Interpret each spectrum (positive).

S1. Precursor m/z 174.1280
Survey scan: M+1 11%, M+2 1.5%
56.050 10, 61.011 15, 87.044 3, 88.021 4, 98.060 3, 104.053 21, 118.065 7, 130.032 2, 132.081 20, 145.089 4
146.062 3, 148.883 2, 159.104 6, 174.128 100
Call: Composition C12H16N+; not identified further. Observed at 286 s. Collision energy 30.

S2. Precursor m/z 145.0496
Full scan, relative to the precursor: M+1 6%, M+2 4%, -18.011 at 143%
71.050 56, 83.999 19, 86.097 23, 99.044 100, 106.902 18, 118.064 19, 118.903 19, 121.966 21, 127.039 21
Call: Mass differences fit H2O to 127.039, CH2O2 to 99.044, C2H2O3 to 71.050. Fragments with one fitting formula: 127.039 C6H7O3+, 71.050 C4H7O+. Observed at 278 s. Collision energy 30.

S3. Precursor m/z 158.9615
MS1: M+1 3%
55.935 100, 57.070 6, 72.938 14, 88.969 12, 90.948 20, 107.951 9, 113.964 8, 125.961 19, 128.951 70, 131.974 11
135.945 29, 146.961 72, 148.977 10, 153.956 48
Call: Likely inorganic or metal-containing ion. (p = 0.80). Observed at 290 s. Collision energy 30.

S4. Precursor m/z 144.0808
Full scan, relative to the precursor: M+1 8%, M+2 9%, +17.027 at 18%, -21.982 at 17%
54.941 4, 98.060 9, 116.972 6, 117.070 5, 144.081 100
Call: Composition C10H10N+; not identified further. This scan alone may not settle the call. Observed at 270 s. Collision energy 30.

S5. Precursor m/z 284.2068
59.050 15 (C3H7O+), 71.086 6 (C5H11+), 87.044 22 (C4H7O2+ (loss of C8H23NO4)), 89.060 63 (C4H9O2+ (loss of C8H21NO4)), 90.063 20, 103.039 100 (C4H7O3+ (loss of C8H23NO3)), 103.075 23 (C5H11O2+ (loss of C7H19NO4)), 119.070 16 (C5H11O3+ (loss of C7H19NO3)), 133.086 28, 134.089 7
147.065 13 (C6H11O4+ (loss of C6H19NO2)), 221.102 50, 239.149 56 (C10H23O6+ (loss of C2H7N)), 267.107 12
Call: Likely formula C12H26O6 ([M+NH4]+, ion C12H30NO6+). (p = 0.87) The spectrum may be mixed. Observed at 277 s. Collision energy 30.

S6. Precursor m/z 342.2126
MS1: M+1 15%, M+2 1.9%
70.066 9, 87.044 26 (C4H7O2+), 89.060 31 (C4H9O2+), 103.039 52 (C4H7O3+), 131.070 8 (C6H11O3+), 133.086 15, 147.066 9 (C6H11O4+ (loss of C8H21NO4)), 163.097 7 (C7H15O4+ (loss of C7H17NO4)), 175.097 8 (C8H15O4+ (loss of C6H17NO4)), 177.113 13 (C8H17O4+ (loss of C6H15NO4))
191.091 10, 279.143 27 (C12H23O7+ (loss of C2H9NO)), 297.155 100 (C12H25O8+ (loss of C2H7N)), 342.213 70 (precursor)
Call: [M+NH4]+ of C14H28O8; a weak lead is CCOC(=O)COCCOCCOCCOCCOCCO or something close to it. (p = 0.51). Observed at 286 s. Collision energy 30.
Chance of each structure for C14H28O8 [M+NH4]+: CCOC(=O)COCCOCCOCCOCCOCCO 42% | other 58%

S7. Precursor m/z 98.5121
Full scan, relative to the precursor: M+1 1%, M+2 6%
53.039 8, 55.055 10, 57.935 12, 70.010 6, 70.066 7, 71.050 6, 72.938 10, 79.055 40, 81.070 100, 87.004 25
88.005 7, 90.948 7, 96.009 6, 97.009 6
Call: No confident match or formula. Observed at 276 s. Collision energy 30.

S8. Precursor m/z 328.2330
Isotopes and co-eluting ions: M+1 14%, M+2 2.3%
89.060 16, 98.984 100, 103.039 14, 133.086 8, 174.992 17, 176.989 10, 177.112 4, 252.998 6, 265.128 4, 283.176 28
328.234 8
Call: Tentative composition C14H34NO7+. This spectrum alone may not be enough to confirm it. Some main peaks are unassigned, so the spectrum may be mixed. Observed at 274 s. Collision energy 30.

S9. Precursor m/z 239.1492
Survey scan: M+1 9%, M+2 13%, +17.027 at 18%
71.050 4 (C4H7O+ (loss of C6H16O5)), 73.029 25 (C3H5O2+ (loss of C7H18O4)), 84.081 5, 89.060 100 (C4H9O2+ (piece *CCOCCO)), 95.085 5 (C7H11+ (loss of C3H12O6)), 126.091 4, 133.086 37, 177.112 6 (C8H17O4+ (piece *CCOCCOCCOCCO)), 195.122 15 (C8H19O5+ (loss of C2H4O)), 223.118 5 (C9H19O6+ (loss of CH4))
239.147 6 (precursor)
Call: Likely pentaethylene glycol, OCCOCCOCCOCCOCCO (C10H22O6, [M+H]+). Likely class: Organooxygen compounds. (p = 0.86). Observed at 287 s. Collision energy 30.
Chance of each structure for C10H22O6 [M+H]+: pentaethylene glycol, OCCOCCOCCOCCOCCO 86% | other 14%

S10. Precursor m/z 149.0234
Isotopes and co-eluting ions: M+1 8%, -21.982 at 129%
56.050 6, 89.940 7, 105.096 6, 121.028 23 (C7H5O2+ (loss of CO)), 149.023 100 (precursor)
Call: Tentative composition C8H5O3+. (p = 0.89). Observed at 274 s. Collision energy 30.

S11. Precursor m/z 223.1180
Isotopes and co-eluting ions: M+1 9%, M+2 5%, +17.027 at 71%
58.066 9, 73.029 100 (C3H5O2+ (loss of C6H14O4)), 87.044 8 (C4H7O2+ (loss of C5H12O4)), 89.060 55 (C4H9O2+ (piece *CCOCCO)), 93.070 22 (C7H9+ (loss of C2H10O6)), 103.039 59 (C4H7O3+ (loss of C5H12O3)), 117.055 13 (C5H9O3+ (loss of C4H10O3)), 121.065 11 (C8H9O+ (loss of CH10O5)), 133.086 15, 136.076 8
149.023 23, 155.975 9, 165.055 25, 200.973 11
Call: Likely 2-[2-[2-(2-hydroxyethoxy)ethoxy]ethoxy]ethyl formate, O=COCCOCCOCCOCCO (C9H18O6, [M+H]+). (p = 0.71). Observed at 284 s. Collision energy 30.
Chance of each structure for C9H18O6 [M+H]+: 2-[2-[2-(2-hydroxyethoxy)ethoxy]ethoxy]ethyl formate, O=COCCOCCOCCOCCO 71% | other 29%

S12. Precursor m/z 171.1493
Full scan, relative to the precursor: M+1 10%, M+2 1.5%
55.055 8 (C4H7+ (loss of C5H12N2O)), 69.070 17 (C5H9+ (loss of C4H10N2O)), 72.045 69 (C3H6NO+ (loss of C6H13N)), 83.086 19 (C6H11+ (loss of C3H8N2O)), 89.071 86 (C3H9N2O+ (loss of C6H10)), 130.967 6, 144.081 4, 148.977 12, 171.149 100 (precursor)
Call: Likely formula C9H18N2O ([M+H]+, ion C9H19N2O+). (p = 0.88). Observed at 274 s. Collision energy 30.
Chance of each structure for C9H18N2O [M+H]+: 3-Cyclohexyl-1,1-dimethylurea, CN(C)C(=O)NC1CCCCC1 27% | other 73%

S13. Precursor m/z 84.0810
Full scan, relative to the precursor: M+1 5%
56.050 41 (C3H6N+ (loss of C2H4)), 67.055 4 (C5H7+ (loss of NH3)), 70.071 4, 84.081 100 (precursor)
Call: Tentative composition C5H10N+. (p = 0.90). Observed at 289 s. Collision energy 30.
Chance of each structure for C5H9N [M+H]+: 2-ethylidenecyclopropan-1-amine, CC=C1CC1N 12% | 1,2,3,6-Tetrahydropyridine, C1=CCNCC1 7% | 2-Methylbutyronitrile, CCC(C)C#N 6% | other 75%

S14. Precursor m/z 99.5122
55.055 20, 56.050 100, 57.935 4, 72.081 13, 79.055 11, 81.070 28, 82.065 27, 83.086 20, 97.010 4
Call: No confident match or formula. The spectrum may be mixed. Observed at 272 s. Collision energy 30.

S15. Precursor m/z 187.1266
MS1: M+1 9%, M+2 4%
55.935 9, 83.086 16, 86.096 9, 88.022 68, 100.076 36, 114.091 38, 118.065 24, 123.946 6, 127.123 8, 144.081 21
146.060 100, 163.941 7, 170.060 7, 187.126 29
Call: Composition C9H19N2S+; not identified further. This scan alone may not settle the call. Some main peaks are unassigned, so the spectrum may be mixed. Observed at 280 s. Collision energy 30.

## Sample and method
Acquired on: Thermo Scientific Q Exactive Plus
